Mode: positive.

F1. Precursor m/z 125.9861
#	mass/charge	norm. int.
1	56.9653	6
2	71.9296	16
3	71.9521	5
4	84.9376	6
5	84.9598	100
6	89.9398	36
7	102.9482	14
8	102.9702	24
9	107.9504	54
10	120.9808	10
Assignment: Likely inorganic or metal-containing ion. Confidence 0.80. tR 748 s.

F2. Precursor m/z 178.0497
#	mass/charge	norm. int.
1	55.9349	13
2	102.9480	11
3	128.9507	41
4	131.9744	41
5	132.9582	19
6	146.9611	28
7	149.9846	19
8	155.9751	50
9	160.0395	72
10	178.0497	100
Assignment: Best ion formula, uncertain: C9H8NO3+. tR 747 s.

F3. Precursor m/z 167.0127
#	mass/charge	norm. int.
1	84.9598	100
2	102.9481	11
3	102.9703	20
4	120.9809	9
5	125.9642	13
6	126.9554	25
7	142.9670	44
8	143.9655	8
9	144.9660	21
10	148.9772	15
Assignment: Likely inorganic or metal-containing ion. Confidence 0.80. tR 749 s.

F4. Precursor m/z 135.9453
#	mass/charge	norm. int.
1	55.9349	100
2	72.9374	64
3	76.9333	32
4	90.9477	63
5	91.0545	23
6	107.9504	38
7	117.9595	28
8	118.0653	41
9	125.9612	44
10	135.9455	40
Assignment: Likely inorganic or metal-containing ion. Confidence 0.80. tR 750 s.

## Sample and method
Source: Homo sapiens
Acquired on: Q Exactive
Preparation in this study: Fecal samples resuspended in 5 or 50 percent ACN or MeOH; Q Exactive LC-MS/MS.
Material: feces
Extract: 50% methanol
Title: Fecal characterization test dataset
Tags: feces
